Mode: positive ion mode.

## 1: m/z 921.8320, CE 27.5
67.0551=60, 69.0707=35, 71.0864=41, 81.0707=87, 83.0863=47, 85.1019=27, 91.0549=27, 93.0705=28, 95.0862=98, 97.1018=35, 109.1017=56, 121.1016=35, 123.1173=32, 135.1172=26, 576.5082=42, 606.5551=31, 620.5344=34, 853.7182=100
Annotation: Best ion formula, uncertain: C57H110NO7+. What was isolated is the M+1 isotope of that ion. (p = 0.86) The spectrum may be mixed. tR 19.3 min.

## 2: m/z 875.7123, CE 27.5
67.0551=27 = C5H7+, 69.0707=22 = C5H9+, 81.0706=45 = C6H9+, 83.0863=27 = C6H11+, 95.0862=49 = C7H11+, 97.1018=21 = C7H13+, 109.1017=28 = C8H13+, 121.1017=21, 123.1173=15, 135.1172=17, 575.4973=22, 576.5033=24, 577.5120=22, 578.5151=17, 603.5273=18, 604.5304=15, 619.4712=17 = C39H64NaO4+, 875.7118=100 = C55H96NaO6+ precursor
Annotation: Best ion formula, uncertain: C55H96NaO6+. The spectrum may be mixed. tR 19.3 min.

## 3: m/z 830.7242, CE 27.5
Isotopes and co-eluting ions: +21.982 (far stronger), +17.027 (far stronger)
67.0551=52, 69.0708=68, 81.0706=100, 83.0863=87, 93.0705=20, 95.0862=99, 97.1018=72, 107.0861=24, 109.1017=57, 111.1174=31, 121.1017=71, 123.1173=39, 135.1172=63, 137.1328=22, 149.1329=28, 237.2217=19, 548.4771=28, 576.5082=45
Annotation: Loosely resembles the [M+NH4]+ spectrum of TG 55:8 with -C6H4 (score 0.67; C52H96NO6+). Small ions: 111.1174 C8H15+, 109.1017 C8H13+, 107.0861 C8H11+, 97.1018 C7H13+, 95.0862 C7H11+, 93.0705 C7H9+, 83.0863 C6H11+, 81.0706 C6H9+, 69.0708 C5H9+, 67.0551 C5H7+. tR 19.3 min.

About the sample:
Organism: Homo sapiens
Acquired on: Thermo Q Exactive Orbitrap
Preparation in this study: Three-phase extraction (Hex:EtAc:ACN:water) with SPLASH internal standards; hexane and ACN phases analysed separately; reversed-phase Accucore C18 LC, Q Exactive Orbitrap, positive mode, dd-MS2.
Material: adipose tissue
Extract: hexane phase (neutral lipids)
Clinical group: healthy
Run details: sample source: Gluteal WAT; extraction phase: HEX
Title: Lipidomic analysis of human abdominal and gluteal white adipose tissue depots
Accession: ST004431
